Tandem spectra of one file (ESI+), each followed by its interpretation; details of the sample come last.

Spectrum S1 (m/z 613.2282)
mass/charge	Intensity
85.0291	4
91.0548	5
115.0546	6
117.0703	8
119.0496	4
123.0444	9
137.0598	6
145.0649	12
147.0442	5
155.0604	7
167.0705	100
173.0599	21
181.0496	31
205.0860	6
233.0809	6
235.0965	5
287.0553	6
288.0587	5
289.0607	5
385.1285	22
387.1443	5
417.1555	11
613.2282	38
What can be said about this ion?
Best ion formula, uncertain: C32H37O12+. Confidence 0.82. Energy setting: 27.5.
Assigned peaks: 85.0291 C4H5O2+; 91.0548 C7H7+; 115.0546 C9H7+; 117.0703 C9H9+; 119.0496 C8H7O+; 123.0444 C7H7O2+; 137.0598 C8H9O2+; 145.0649 C10H9O+; 147.0442 C9H7O2+; 167.0705 C9H11O3+; 173.0599 C11H9O2+; 181.0496 C9H9O4+; 205.0860 C12H13O3+; 233.0809 C13H13O4+; 235.0965 C13H15O4+; 287.0553 C15H11O6+; 385.1285 C21H21O7+; 387.1443 C21H23O7+; 417.1555 C22H25O8+; 613.2282 precursor

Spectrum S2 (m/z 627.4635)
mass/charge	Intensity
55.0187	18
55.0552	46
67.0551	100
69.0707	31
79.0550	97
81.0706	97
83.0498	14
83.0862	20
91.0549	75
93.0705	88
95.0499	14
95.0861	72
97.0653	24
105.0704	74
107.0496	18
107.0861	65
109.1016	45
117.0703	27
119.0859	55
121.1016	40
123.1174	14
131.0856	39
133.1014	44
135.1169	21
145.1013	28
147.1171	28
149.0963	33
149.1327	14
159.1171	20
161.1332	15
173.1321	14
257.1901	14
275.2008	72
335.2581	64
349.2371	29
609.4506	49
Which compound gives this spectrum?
Best ion formula, uncertain: C39H63O6+. Energy setting: 27.5.
Assigned peaks: 55.0187 C3H3O+; 55.0552 C4H7+; 67.0551 C5H7+; 69.0707 C5H9+; 79.0550 C6H7+; 81.0706 C6H9+; 83.0498 C5H7O+; 83.0862 C6H11+; 91.0549 C7H7+; 93.0705 C7H9+; 95.0499 C6H7O+; 95.0861 C7H11+; 97.0653 C6H9O+; 105.0704 C8H9+; 107.0496 C7H7O+; 107.0861 C8H11+; 109.1016 C8H13+; 117.0703 C9H9+; 119.0859 C9H11+; 121.1016 C9H13+; 123.1174 C9H15+; 131.0856 C10H11+; 133.1014 C10H13+; 135.1169 C10H15+; 145.1013 C11H13+; 147.1171 C11H15+; 149.0963 C10H13O+; 149.1327 C11H17+; 159.1171 C12H15+; 161.1332 C12H17+; 173.1321 C13H17+; 257.1901 C18H25O+; 275.2008 C18H27O2+; 335.2581 C21H35O3+; 349.2371 C21H33O4+

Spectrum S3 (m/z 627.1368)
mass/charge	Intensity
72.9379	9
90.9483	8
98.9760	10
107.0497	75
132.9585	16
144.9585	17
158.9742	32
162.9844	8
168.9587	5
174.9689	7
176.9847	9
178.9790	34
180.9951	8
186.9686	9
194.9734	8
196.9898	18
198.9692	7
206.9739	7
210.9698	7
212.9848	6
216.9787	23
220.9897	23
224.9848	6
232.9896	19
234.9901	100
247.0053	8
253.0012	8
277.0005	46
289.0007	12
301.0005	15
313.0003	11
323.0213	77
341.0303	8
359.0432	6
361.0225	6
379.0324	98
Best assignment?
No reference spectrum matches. Ranked ion formulas (unconfirmed): C25H34NaO13P2+ (score 0.13, explains 93%). Fragments with one fitting formula: 107.0497 C7H7O+. Energy setting: 27.5.

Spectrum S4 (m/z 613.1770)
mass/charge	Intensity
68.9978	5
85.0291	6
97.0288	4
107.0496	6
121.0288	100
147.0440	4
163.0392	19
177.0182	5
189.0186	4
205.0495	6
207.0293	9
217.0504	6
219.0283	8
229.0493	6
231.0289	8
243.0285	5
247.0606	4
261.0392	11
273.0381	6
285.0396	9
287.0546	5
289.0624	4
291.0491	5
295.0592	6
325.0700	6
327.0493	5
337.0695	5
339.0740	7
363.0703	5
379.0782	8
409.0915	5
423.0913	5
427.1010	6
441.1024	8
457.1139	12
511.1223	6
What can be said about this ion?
[M+H]+ of C27H32O16; a weak lead is O=C(CC(=O)c1c(O)c(C2OC(CO)C(O)C(O)C2O)c(O)c(C2OC(CO)C(O)C(O)C2O)c1O)c1ccc(O)cc1 or something close to it. Confidence 0.51. Energy setting: 27.5.
Assigned peaks: 68.9978 C3HO2+; 85.0291 C4H5O2+; 97.0288 C5H5O2+; 107.0496 C7H7O+; 121.0288 C7H5O2+; 147.0440 C9H7O2+; 163.0392 C9H7O3+; 177.0182 C9H5O4+; 205.0495 C11H9O4+; 207.0293 C10H7O5+; 217.0504 C12H9O4+; 229.0493 C13H9O4+; 231.0289 C12H7O5+; 243.0285 C13H7O5+; 247.0606 C13H11O5+; 261.0392 C13H9O6+; 285.0396 C15H9O6+
Structure candidates for C27H32O16 [M+H]+, most likely first: O=C(CC(=O)c1c(O)c(C2OC(CO)C(O)C(O)C2O)c(O)c(C2OC(CO)C(O)C(O)C2O)c1O)c1ccc(O)cc1, p=0.38; O=C1CC(O)(c2ccc(O)cc2)Oc2c1c(O)c(C1OC(CO)C(O)C(O)C1O)c(O)c2C1OC(CO)C(O)C(O)C1O, p=0.13; something else, p=0.49

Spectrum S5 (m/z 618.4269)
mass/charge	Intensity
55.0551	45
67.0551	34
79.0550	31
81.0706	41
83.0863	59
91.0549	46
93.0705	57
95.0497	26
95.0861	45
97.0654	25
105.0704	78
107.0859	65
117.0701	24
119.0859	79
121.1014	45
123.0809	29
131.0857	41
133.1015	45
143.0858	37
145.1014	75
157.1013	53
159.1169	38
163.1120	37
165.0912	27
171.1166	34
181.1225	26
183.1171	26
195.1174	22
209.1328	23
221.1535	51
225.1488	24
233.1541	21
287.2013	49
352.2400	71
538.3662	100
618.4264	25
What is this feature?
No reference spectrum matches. Ranked ion formulas (unconfirmed): C38H56N3O4+ (score 0.32, explains 95%). Fragments with one fitting formula: 163.1120 C11H15O+, 159.1169 C12H15+, 157.1013 C12H13+, 145.1014 C11H13+, 143.0858 C11H11+, 133.1015 C10H13+, 131.0857 C10H11+, 123.0809 C8H11O+, 121.1014 C9H13+, 119.0859 C9H11+, 117.0701 C9H9+, 107.0859 C8H11+, 105.0704 C8H9+, 97.0654 C6H9O+, 95.0861 C7H11+, 95.0497 C6H7O+, 93.0705 C7H9+, 91.0549 C7H7+, 83.0863 C6H11+, 81.0706 C6H9+. Often a marker: 91.0549 (benzyl or tropylium); isomers are possible. Energy setting: 27.5.

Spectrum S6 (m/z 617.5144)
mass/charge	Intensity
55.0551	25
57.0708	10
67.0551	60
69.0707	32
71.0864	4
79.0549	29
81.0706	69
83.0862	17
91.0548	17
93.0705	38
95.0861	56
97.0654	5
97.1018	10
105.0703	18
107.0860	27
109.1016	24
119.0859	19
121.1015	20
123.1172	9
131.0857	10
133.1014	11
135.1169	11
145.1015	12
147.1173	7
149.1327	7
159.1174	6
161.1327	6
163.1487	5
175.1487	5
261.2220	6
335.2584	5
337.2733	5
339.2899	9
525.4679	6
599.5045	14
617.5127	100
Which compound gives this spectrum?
Best ion formula, uncertain: C39H69O5+. Energy setting: 27.5.
Assigned peaks: 55.0551 C4H7+; 57.0708 C4H9+; 67.0551 C5H7+; 69.0707 C5H9+; 71.0864 C5H11+; 79.0549 C6H7+; 81.0706 C6H9+; 83.0862 C6H11+; 91.0548 C7H7+; 93.0705 C7H9+; 95.0861 C7H11+; 97.0654 C6H9O+; 97.1018 C7H13+; 105.0703 C8H9+; 107.0860 C8H11+; 109.1016 C8H13+; 119.0859 C9H11+; 121.1015 C9H13+; 123.1172 C9H15+; 131.0857 C10H11+; 133.1014 C10H13+; 135.1169 C10H15+; 145.1015 C11H13+; 147.1173 C11H15+; 149.1327 C11H17+; 159.1174 C12H15+; 161.1327 C12H17+; 163.1487 C12H19+; 175.1487 C13H19+; 261.2220 C18H29O+; 335.2584 C21H35O3+; 339.2899 C21H39O3+; 525.4679 C36H61O2+ (loss of C3H8O3); 599.5045 C39H67O4+ (loss of H2O); 617.5127 precursor

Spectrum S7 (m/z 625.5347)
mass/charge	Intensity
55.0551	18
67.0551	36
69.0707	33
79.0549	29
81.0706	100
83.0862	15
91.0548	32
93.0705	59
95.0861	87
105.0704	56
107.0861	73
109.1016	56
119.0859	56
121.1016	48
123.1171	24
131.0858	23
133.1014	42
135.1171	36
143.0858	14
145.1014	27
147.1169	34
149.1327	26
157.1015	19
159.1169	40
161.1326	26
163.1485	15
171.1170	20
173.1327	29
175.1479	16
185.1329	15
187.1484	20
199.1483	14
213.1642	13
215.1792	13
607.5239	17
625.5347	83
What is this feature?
Best ion formula, uncertain: C45H69O+. Confidence 0.58. Energy setting: 27.5.
Assigned peaks: 55.0551 C4H7+; 67.0551 C5H7+; 69.0707 C5H9+; 79.0549 C6H7+; 81.0706 C6H9+; 83.0862 C6H11+; 91.0548 C7H7+; 93.0705 C7H9+; 95.0861 C7H11+; 105.0704 C8H9+; 107.0861 C8H11+; 109.1016 C8H13+; 119.0859 C9H11+; 121.1016 C9H13+; 123.1171 C9H15+; 131.0858 C10H11+; 133.1014 C10H13+; 135.1171 C10H15+; 143.0858 C11H11+; 145.1014 C11H13+; 147.1169 C11H15+; 149.1327 C11H17+; 157.1015 C12H13+; 159.1169 C12H15+; 161.1326 C12H17+; 163.1485 C12H19+; 171.1170 C13H15+; 173.1327 C13H17+; 175.1479 C13H19+; 185.1329 C14H17+; 187.1484 C14H19+; 199.1483 C15H19+; 213.1642 C16H21+; 215.1792 C16H23+; 607.5239 C45H67+ (loss of H2O); 625.5347 precursor

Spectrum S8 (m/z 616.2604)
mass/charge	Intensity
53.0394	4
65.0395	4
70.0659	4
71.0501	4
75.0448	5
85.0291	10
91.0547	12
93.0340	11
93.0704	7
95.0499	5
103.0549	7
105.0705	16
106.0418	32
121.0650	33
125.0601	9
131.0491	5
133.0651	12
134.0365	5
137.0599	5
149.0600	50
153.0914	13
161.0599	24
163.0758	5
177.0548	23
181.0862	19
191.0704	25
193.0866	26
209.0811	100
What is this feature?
[M+NH4]+ of C28H38O14; a weak lead is COc1cc(C=CCO)cc(OC)c1OC(CO)C(O)c1cc(OC)c(OC2OC(CO)C(O)C(O)C2O)c(OC)c1 or something close to it. Confidence 0.52. Energy setting: 27.5.
Assigned peaks: 53.0394 C4H5+; 65.0395 C5H5+; 71.0501 C4H7O+; 75.0448 C3H7O2+; 85.0291 C4H5O2+; 91.0547 C7H7+; 93.0340 C6H5O+; 93.0704 C7H9+; 95.0499 C6H7O+; 103.0549 C8H7+; 105.0705 C8H9+; 106.0418 C7H6O+•; 121.0650 C8H9O+; 125.0601 C7H9O2+; 131.0491 C9H7O+; 133.0651 C9H9O+; 137.0599 C8H9O2+; 149.0600 C9H9O2+; 153.0914 C9H13O2+; 161.0599 C10H9O2+; 163.0758 C10H11O2+; 177.0548 C10H9O3+; 181.0862 C10H13O3+; 191.0704 C11H11O3+; 193.0866 C11H13O3+; 209.0811 C11H13O4+

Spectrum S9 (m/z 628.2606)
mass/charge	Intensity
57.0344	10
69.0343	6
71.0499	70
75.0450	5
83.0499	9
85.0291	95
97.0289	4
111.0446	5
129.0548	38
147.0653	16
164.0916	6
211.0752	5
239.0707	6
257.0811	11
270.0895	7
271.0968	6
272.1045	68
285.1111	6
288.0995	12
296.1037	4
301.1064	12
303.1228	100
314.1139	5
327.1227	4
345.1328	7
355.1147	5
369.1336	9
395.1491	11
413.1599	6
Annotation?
Ion C29H42NO14+, likely [M+NH4]+ of C29H38O14; structure open. Confidence 0.82. Energy setting: 27.5.
Assigned peaks: 57.0344 C3H5O+; 69.0343 C4H5O+; 71.0499 C4H7O+; 75.0450 C3H7O2+; 83.0499 C5H7O+; 85.0291 C4H5O2+; 97.0289 C5H5O2+; 111.0446 C6H7O2+; 129.0548 C6H9O3+; 147.0653 C6H11O4+; 164.0916 C6H14NO4+; 211.0752 C14H11O2+; 239.0707 C15H11O3+; 257.0811 C15H13O4+; 271.0968 C16H15O4+; 272.1045 C16H16O4+•; 288.0995 C16H16O5+•; 303.1228 C17H19O5+; 327.1227 C19H19O5+

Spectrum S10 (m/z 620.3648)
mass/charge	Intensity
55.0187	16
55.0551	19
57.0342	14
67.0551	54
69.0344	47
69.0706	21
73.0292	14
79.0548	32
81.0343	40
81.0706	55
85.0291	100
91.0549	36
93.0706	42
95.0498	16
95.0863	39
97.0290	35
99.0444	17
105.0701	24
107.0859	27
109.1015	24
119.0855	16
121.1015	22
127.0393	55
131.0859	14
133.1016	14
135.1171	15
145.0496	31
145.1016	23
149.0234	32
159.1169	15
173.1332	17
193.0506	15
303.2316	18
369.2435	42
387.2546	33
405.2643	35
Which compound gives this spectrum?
[M+NH4]+ of C30H50O12; a weak lead is CCC=CCC=CCC=CCCCCCCCC(=O)OCC1OC(CO)(OC2OC(CO)C(O)C(O)C2O)C(O)C1O or something close to it. Confidence 0.51. Energy setting: 27.5.
Assigned peaks: 55.0187 C3H3O+; 55.0551 C4H7+; 57.0342 C3H5O+; 67.0551 C5H7+; 69.0344 C4H5O+; 69.0706 C5H9+; 73.0292 C3H5O2+; 79.0548 C6H7+; 81.0343 C5H5O+; 81.0706 C6H9+; 85.0291 C4H5O2+; 91.0549 C7H7+; 93.0706 C7H9+; 95.0498 C6H7O+; 95.0863 C7H11+; 97.0290 C5H5O2+; 99.0444 C5H7O2+; 105.0701 C8H9+; 107.0859 C8H11+; 109.1015 C8H13+; 119.0855 C9H11+; 121.1015 C9H13+; 127.0393 C6H7O3+; 131.0859 C10H11+; 133.1016 C10H13+; 135.1171 C10H15+; 145.0496 C6H9O4+; 145.1016 C11H13+; 149.0234 C8H5O3+; 159.1169 C12H15+; 173.1332 C13H17+; 193.0506 C10H9O4+
Structure candidates for C30H50O12 [M+NH4]+, most likely first: CCC=CCC=CCC=CCCCCCCCC(=O)OCC1OC(CO)(OC2OC(CO)C(O)C(O)C2O)C(O)C1O, p=0.07; CCC=CCC=CCC=CCCCCCCCC(=O)OCC1OC(OC2(CO)OC(CO)C(O)C2O)C(O)C(O)C1O, p=0.07; CCC=CCC=CCC=CCCCCCCCC(=O)OCC1(OC2OC(CO)C(O)C(O)C2O)OC(CO)C(O)C1O, p=0.07; something else, p=0.79

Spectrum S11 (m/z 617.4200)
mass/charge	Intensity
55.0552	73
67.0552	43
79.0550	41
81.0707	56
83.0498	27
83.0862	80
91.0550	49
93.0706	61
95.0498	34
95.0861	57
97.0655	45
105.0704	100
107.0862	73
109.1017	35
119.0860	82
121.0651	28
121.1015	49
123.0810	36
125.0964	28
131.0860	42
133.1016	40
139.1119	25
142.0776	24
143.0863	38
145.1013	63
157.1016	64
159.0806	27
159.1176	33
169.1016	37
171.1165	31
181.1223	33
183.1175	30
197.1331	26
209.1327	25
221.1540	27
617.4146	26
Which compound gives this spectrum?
Best ion formula, uncertain: C40H57O5+. Confidence 0.87. Energy setting: 27.5.
Assigned peaks: 55.0552 C4H7+; 67.0552 C5H7+; 79.0550 C6H7+; 81.0707 C6H9+; 83.0498 C5H7O+; 83.0862 C6H11+; 91.0550 C7H7+; 93.0706 C7H9+; 95.0498 C6H7O+; 95.0861 C7H11+; 97.0655 C6H9O+; 105.0704 C8H9+; 107.0862 C8H11+; 109.1017 C8H13+; 119.0860 C9H11+; 121.0651 C8H9O+; 121.1015 C9H13+; 123.0810 C8H11O+; 125.0964 C8H13O+; 131.0860 C10H11+; 133.1016 C10H13+; 139.1119 C9H15O+; 142.0776 C11H10+•; 143.0863 C11H11+; 145.1013 C11H13+; 157.1016 C12H13+; 159.0806 C11H11O+; 159.1176 C12H15+; 169.1016 C13H13+; 171.1165 C13H15+; 181.1223 C11H17O2+; 183.1175 C14H15+; 197.1331 C15H17+; 209.1327 C16H17+; 221.1540 C14H21O2+; 617.4146 precursor

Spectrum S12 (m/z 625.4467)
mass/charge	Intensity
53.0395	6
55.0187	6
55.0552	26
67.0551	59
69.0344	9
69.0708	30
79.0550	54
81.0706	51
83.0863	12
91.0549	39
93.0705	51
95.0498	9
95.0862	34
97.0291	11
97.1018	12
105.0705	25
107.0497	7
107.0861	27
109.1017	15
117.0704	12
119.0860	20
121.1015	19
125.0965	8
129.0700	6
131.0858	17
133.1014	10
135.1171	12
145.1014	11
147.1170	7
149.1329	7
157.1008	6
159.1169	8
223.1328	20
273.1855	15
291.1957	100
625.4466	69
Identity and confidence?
Best ion formula, uncertain: C39H61O6+. Confidence 0.56. Energy setting: 27.5.
Assigned peaks: 53.0395 C4H5+; 55.0187 C3H3O+; 55.0552 C4H7+; 67.0551 C5H7+; 69.0344 C4H5O+; 69.0708 C5H9+; 79.0550 C6H7+; 81.0706 C6H9+; 83.0863 C6H11+; 91.0549 C7H7+; 93.0705 C7H9+; 95.0498 C6H7O+; 95.0862 C7H11+; 97.0291 C5H5O2+; 97.1018 C7H13+; 105.0705 C8H9+; 107.0497 C7H7O+; 107.0861 C8H11+; 109.1017 C8H13+; 117.0704 C9H9+; 119.0860 C9H11+; 121.1015 C9H13+; 125.0965 C8H13O+; 129.0700 C10H9+; 131.0858 C10H11+; 133.1014 C10H13+; 135.1171 C10H15+; 145.1014 C11H13+; 147.1170 C11H15+; 149.1329 C11H17+; 157.1008 C12H13+; 159.1169 C12H15+; 223.1328 C13H19O3+; 273.1855 C18H25O2+; 291.1957 C18H27O3+; 625.4466 precursor

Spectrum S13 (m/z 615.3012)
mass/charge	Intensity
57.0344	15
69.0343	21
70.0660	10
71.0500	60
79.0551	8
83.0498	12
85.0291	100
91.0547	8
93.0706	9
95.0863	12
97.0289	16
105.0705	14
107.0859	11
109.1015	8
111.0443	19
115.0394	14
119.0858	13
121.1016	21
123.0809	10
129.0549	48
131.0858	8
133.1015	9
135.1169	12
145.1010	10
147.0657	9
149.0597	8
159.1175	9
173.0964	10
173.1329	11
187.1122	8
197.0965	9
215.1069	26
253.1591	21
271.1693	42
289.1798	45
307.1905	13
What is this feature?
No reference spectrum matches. Formula: undetermined. Fragments with one fitting formula: 173.1329 C13H17+, 159.1175 C12H15+, 147.0657 C6H11O4+, 135.1169 C10H15+, 133.1015 C10H13+, 131.0858 C10H11+, 129.0549 C6H9O3+, 123.0809 C8H11O+, 121.1016 C9H13+, 119.0858 C9H11+, 115.0394 C5H7O3+, 111.0443 C6H7O2+, 109.1015 C8H13+, 107.0859 C8H11+, 105.0705 C8H9+, 97.0289 C5H5O2+, 95.0863 C7H11+, 93.0706 C7H9+, 91.0547 C7H7+, 85.0291 C4H5O2+, 83.0498 C5H7O+. Energy setting: 27.5.

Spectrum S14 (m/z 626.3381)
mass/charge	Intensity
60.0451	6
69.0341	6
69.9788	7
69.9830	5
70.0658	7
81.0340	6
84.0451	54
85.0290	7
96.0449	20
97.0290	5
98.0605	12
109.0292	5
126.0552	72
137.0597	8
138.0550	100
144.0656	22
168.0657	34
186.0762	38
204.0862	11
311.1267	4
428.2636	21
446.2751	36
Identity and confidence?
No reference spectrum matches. Formula: undetermined. Neutral losses: C6H12O6 to 446.2751. Fragments with one fitting formula: 168.0657 C8H10NO3+, 144.0656 C6H10NO3+, 138.0550 C7H8NO2+, 126.0552 C6H8NO2+, 98.0605 C5H8NO+, 96.0449 C5H6NO+, 85.0290 C4H5O2+, 84.0451 C4H6NO+, 81.0340 C5H5O+, 70.0658 C4H8N+, 69.0341 C4H5O+. Often a marker: 84.0451 (glutamate or glutamine fragment); isomers are possible. Energy setting: 27.5.

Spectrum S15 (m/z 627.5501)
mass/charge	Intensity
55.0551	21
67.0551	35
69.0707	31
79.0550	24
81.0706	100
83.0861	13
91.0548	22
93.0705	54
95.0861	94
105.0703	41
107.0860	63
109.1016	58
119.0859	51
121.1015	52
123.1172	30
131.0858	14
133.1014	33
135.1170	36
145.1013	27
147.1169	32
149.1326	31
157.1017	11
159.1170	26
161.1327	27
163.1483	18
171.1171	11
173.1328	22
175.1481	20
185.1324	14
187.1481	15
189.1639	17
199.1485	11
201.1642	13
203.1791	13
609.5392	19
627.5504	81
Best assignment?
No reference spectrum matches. Ranked ion formulas (unconfirmed): C45H71O+ (score 0.72, explains 87%). If C45H71O+: main product ions: 609.5392 C45H69+, 203.1791 C15H23+, 201.1642 C15H21+, 199.1485 C15H19+, 189.1639 C14H21+, 187.1481 C14H19+, 185.1324 C14H17+, 175.1481 C13H19+, 173.1328 C13H17+, 171.1171 C13H15+, 163.1483 C12H19+, 161.1327 C12H17+, 159.1170 C12H15+, 157.1017 C12H13+, 149.1326 C11H17+, 147.1169 C11H15+, 145.1013 C11H13+, 135.1170 C10H15+, 133.1014 C10H13+, 131.0858 C10H11+, 123.1172 C9H15+, 121.1015 C9H13+, 119.0859 C9H11+, 109.1016 C8H13+, 107.0860 C8H11+, 105.0703 C8H9+, 95.0861 C7H11+, 93.0705 C7H9+, 91.0548 C7H7+, 83.0861 C6H11+, 81.0706 C6H9+, 79.0550 C6H7+, 69.0707 C5H9+, 67.0551 C5H7+, 55.0551 C4H7+. Energy setting: 27.5.

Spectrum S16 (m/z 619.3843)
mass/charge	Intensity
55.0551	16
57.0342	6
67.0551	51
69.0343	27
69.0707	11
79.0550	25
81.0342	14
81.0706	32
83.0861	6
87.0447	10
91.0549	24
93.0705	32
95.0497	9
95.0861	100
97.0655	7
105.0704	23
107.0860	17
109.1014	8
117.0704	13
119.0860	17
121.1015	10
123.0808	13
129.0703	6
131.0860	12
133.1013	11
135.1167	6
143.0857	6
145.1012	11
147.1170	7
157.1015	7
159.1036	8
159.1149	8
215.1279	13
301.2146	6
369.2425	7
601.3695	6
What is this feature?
Ion C33H56NaO9+, likely [M+Na]+ of C33H56O9; structure open. Confidence 0.73. Energy setting: 27.5.
Assigned peaks: 55.0551 C4H7+; 57.0342 C3H5O+; 67.0551 C5H7+; 69.0343 C4H5O+; 69.0707 C5H9+; 79.0550 C6H7+; 81.0342 C5H5O+; 81.0706 C6H9+; 83.0861 C6H11+; 87.0447 C4H7O2+; 91.0549 C7H7+; 93.0705 C7H9+; 95.0497 C6H7O+; 95.0861 C7H11+; 97.0655 C6H9O+; 105.0704 C8H9+; 107.0860 C8H11+; 109.1014 C8H13+; 117.0704 C9H9+; 119.0860 C9H11+; 121.1015 C9H13+; 123.0808 C8H11O+; 129.0703 C10H9+; 131.0860 C10H11+; 133.1013 C10H13+; 135.1167 C10H15+; 143.0857 C11H11+; 145.1012 C11H13+; 147.1170 C11H15+; 157.1015 C12H13+; 215.1279 C11H19O4+; 301.2146 C18H30NaO2+

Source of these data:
Source given for the study: Arundina graminifolia
Acquired on: Q Exactive
Study: Reference metabolome of Arundina graminifolia, several tissues, redundant spectra removed
